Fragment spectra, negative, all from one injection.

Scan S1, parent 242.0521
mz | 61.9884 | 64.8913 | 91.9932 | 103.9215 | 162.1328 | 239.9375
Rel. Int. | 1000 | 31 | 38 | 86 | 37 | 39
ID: Ion formula probably C6H12NO9-. This scan alone may not settle the call. Confidence 0.72. tR 8.0 min. Collision energy 53.

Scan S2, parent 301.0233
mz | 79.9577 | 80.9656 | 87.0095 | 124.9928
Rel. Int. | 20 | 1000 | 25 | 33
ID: Ion C8H13O10S-, likely [M-H]- of C8H14O10S; structure open. Confidence 0.74. tR 8.0 min. Collision energy 53.
Fragment ions: m/z 80.9656 HO3S-

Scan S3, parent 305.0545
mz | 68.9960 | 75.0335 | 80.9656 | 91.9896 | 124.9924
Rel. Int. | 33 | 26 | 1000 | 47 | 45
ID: Ranked ion formulas (unconfirmed): C8H17O10S- (57% of fragment height). tR 8.0 min. Collision energy 53.

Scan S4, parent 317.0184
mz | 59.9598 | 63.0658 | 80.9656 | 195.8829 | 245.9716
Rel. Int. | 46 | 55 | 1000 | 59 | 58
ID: Ion formula probably C8H13O11S-. Confidence 0.68. tR 8.0 min. Collision energy 53.
Fragment ions: m/z 80.9656 HO3S-

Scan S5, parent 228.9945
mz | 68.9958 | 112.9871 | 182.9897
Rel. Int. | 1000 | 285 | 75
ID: Ion formula probably C4H3F6O4-. Confidence 0.84. tR 8.1 min. Collision energy 53.
Fragment ions: m/z 68.9958 CF3-; m/z 182.9897 C3HF6O2- (loss of CH2O2)

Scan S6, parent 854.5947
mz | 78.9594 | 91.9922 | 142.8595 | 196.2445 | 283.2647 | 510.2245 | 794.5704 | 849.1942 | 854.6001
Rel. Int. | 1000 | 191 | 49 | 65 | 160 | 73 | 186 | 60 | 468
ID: Ion formula probably C47H85NO10P-. Confidence 0.77. tR 8.1 min. Collision energy 53.
Fragment ions: m/z 78.9594 O3P-; m/z 283.2647 C18H35O2-; m/z 794.5704 C45H81NO8P- (loss of C2H4O2); m/z 854.6001 C47H85NO10P- precursor

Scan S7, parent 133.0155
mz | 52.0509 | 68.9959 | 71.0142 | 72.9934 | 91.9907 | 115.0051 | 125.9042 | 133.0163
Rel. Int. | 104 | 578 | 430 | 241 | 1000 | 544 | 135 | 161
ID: Ion formula probably C5HN4O-. This scan alone may not settle the call. Much of the strong signal is not assigned to this ion. tR 8.1 min. Collision energy 53.

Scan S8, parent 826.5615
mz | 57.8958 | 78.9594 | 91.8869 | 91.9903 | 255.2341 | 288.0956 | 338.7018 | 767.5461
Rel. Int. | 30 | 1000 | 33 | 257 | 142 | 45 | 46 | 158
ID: Ion formula probably C45H81NO10P-. This scan alone may not settle the call. Confidence 0.69. tR 8.1 min. Collision energy 53.
Fragment ions: m/z 78.9594 O3P-; m/z 255.2341 C16H31O2-; m/z 767.5461 C43H78NO8P-•

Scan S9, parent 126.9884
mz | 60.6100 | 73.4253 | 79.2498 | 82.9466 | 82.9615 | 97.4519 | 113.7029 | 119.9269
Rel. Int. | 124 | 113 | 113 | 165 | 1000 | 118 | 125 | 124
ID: Reads as inorganic or metal-containing ion. This scan alone may not settle the call. Confidence 0.78. The spectrum may be mixed. tR 8.1 min. Collision energy 53.

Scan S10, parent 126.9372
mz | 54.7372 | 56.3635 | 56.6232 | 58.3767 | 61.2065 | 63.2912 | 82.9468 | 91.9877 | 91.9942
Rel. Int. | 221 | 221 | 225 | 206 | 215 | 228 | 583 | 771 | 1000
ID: Reads as inorganic or metal-containing ion. This scan alone may not settle the call. Confidence 0.78. tR 8.2 min. Collision energy 53.

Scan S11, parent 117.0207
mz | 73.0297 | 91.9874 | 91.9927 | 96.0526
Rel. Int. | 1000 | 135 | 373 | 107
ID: Ion formula probably C5HN4-. Another ion of the same compound would help confirm this. tR 8.3 min. Collision energy 53.

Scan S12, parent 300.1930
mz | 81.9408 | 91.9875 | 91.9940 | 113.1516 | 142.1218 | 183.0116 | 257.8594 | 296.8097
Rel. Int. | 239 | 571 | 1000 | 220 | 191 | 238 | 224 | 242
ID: Composition C14H26N3O4-; not identified further. This scan alone may not settle the call. Much of the strong signal is not assigned to this ion. tR 8.3 min. Collision energy 53.

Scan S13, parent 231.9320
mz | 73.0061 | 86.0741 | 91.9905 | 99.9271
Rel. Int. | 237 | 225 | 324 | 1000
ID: Reads as inorganic or metal-containing ion. This scan alone may not settle the call. Confidence 0.78. tR 8.4 min. Collision energy 53.

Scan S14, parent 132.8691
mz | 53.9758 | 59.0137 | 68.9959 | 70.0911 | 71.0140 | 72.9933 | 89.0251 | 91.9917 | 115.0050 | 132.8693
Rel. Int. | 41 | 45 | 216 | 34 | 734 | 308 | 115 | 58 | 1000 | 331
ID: Unassigned. The spectrum may be mixed. tR 8.4 min. Collision energy 53.

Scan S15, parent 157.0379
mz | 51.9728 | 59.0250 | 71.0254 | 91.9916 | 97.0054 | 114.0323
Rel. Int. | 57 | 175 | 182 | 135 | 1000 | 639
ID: Mass differences fit HNCO to 114.0323. tR 8.4 min. Collision energy 53.

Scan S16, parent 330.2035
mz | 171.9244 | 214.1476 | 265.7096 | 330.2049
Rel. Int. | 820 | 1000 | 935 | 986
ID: Composition C15H28N3O5-; not identified further. This scan alone may not settle the call. tR 8.4 min. Collision energy 53.

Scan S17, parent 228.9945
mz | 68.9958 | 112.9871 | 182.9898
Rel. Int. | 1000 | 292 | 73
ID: Ion formula probably C4H3F6O4-. Confidence 0.84. tR 8.5 min. Collision energy 53.
Fragment ions: m/z 68.9958 CF3-; m/z 182.9898 C3HF6O2- (loss of CH2O2)

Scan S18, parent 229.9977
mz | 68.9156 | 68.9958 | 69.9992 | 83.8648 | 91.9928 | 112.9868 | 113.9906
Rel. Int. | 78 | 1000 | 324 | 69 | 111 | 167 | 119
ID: Ion formula probably C4H3F6O4-. What was isolated is the M+1 isotope of that ion. Confidence 0.66. tR 8.5 min. Collision energy 53.

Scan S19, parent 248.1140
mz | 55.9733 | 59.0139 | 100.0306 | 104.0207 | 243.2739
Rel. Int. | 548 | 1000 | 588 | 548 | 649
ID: Ion formula probably C10H18NO6-. Much of the strong signal is not assigned to this ion. tR 8.5 min. Collision energy 53.

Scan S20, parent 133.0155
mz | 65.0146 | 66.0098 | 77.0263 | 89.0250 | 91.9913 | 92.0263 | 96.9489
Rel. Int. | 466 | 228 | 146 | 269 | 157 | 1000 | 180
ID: Ion formula probably C5HN4O-. Much of the strong signal is not assigned to this ion. tR 8.5 min. Collision energy 53.

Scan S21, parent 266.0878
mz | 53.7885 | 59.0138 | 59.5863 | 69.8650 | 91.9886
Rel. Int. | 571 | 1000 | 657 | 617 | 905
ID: Composition C9H16NO8-; not identified further. This scan alone may not settle the call. Much of the strong signal is not assigned to this ion. tR 8.5 min. Collision energy 53.

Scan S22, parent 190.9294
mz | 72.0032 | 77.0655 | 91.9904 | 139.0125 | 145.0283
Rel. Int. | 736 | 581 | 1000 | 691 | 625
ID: Reads as inorganic or metal-containing ion. This scan alone may not settle the call. Confidence 0.78. tR 8.5 min. Collision energy 53.

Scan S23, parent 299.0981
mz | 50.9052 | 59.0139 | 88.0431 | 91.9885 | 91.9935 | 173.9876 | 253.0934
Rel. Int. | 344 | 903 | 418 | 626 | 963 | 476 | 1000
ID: Ion formula probably C10H19O10-. Much of the strong signal is not assigned to this ion. tR 8.6 min. Collision energy 53.

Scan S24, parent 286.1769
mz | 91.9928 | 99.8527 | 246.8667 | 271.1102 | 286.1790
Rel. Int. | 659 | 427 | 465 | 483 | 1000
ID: Composition C13H24N3O4-; not identified further. This scan alone may not settle the call. Much of the strong signal is not assigned to this ion. tR 8.6 min. Collision energy 53.

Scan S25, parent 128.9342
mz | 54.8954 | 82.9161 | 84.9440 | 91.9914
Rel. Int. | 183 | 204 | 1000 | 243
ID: Reads as inorganic or metal-containing ion. Confidence 0.65. The spectrum may be mixed. tR 8.6 min. Collision energy 53.

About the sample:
MS platform: Thermo Q Exactive Orbitrap
Study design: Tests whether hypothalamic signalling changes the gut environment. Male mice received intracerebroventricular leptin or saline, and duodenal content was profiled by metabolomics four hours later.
Run type: pooled QC
Sample: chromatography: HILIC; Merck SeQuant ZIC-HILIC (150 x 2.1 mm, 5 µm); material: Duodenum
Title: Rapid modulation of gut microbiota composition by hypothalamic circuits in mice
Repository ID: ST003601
